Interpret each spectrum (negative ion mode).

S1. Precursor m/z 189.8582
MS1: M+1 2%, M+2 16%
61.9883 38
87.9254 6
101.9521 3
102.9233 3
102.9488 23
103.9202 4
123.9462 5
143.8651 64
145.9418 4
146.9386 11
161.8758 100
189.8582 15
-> Reads as inorganic or metal-containing ion. (p = 0.80). Elutes at 5.3 min. Collision energy 57.

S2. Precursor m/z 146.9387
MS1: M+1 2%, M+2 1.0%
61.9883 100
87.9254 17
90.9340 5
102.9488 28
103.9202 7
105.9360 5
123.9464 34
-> Reads as inorganic or metal-containing ion. (p = 0.80). Elutes at 5.3 min. Collision energy 57.

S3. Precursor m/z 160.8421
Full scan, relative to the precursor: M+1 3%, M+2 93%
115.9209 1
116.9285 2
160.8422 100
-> Reads as inorganic or metal-containing ion. This scan alone may not settle the call. (p = 0.78). Elutes at 5.3 min. Collision energy 57.

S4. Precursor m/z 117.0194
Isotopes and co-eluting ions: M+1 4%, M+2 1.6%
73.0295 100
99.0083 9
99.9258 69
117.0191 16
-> [M-H]- of C4H6O4, probably Succinic acid, O=C(O)CCC(=O)O. (p = 0.75). Elutes at 5.3 min. Collision energy 57.
Assigned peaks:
  73.0295: C3H5O2- (loss of CO2)
  99.0083: C4H3O3- (loss of H2O)
  117.0191: precursor
Chance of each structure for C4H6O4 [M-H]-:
  Succinic acid, O=C(O)CCC(=O)O: 0.75
  not listed: 0.25

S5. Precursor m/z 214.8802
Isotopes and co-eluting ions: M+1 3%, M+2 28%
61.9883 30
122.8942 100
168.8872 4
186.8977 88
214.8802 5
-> Reads as inorganic or metal-containing ion. (p = 0.80). Elutes at 5.3 min. Collision energy 57.

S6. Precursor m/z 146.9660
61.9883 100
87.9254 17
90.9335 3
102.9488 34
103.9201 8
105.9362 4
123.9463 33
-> Reads as inorganic or metal-containing ion. (p = 0.80) The spectrum may be mixed. Elutes at 5.3 min. Collision energy 57.

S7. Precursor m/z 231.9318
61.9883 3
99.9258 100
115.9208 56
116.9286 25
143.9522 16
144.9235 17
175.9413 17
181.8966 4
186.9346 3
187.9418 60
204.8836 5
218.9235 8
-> Reads as inorganic or metal-containing ion. (p = 0.80). Elutes at 5.3 min. Collision energy 57.

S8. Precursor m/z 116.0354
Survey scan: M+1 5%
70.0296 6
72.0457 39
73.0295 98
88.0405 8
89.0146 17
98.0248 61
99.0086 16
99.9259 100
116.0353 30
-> Ion formula C4H6NO3-; adduct and structure open. (p = 1.00). Elutes at 5.3 min. Collision energy 57.
Assigned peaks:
  70.0296: C3H4NO- (loss of CH2O2)
  72.0457: C3H6NO- (loss of CO2)
  73.0295: C3H5O2- (loss of HNCO)
  88.0405: C3H6NO2- (loss of CO)
  98.0248: C4H4NO2- (loss of H2O)
  99.0086: C4H3O3- (loss of NH3)
  116.0353: precursor

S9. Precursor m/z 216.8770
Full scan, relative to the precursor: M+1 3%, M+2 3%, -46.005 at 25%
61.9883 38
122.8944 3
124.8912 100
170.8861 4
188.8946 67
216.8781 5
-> Reads as inorganic or metal-containing ion. (p = 0.80). Elutes at 5.3 min. Collision energy 57.

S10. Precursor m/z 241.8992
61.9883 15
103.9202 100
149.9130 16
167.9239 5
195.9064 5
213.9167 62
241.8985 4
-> Reads as inorganic or metal-containing ion. (p = 0.80). Elutes at 5.3 min. Collision energy 57.

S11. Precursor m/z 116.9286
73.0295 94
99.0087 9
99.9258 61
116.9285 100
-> Unknown. The spectrum may be mixed. Elutes at 5.4 min. Collision energy 57.

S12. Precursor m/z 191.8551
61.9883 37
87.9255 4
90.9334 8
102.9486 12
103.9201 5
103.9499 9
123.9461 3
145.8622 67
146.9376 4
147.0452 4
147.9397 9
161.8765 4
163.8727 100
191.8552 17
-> Reads as inorganic or metal-containing ion. (p = 0.80). Elutes at 5.4 min. Collision energy 57.

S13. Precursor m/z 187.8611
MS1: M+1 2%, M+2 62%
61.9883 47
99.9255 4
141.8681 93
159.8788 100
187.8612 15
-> Reads as inorganic or metal-containing ion. (p = 0.80). Elutes at 5.4 min. Collision energy 57.

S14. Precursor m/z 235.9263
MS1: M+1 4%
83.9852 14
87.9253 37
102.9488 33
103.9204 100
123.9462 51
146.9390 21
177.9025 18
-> Reads as inorganic or metal-containing ion. (p = 0.80). Elutes at 5.4 min. Collision energy 57.

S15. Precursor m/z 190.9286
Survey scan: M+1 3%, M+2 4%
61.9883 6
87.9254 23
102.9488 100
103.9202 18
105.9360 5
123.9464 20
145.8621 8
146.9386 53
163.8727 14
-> Reads as inorganic or metal-containing ion. (p = 0.80). Elutes at 5.4 min. Collision energy 57.

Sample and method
Organism listed for the study: Eggerthella lenta
Acquired on: Thermo Q Exactive HF hybrid Orbitrap
Run details: sample: HR_c_TP3i_2; strain: c; material: Bacterial culture supernatant; chromatography: HILIC; ACQUITY UPLC BEH Amide (150 x 2.1mm,1.7um); time point: TP3; arg group: HR
Project: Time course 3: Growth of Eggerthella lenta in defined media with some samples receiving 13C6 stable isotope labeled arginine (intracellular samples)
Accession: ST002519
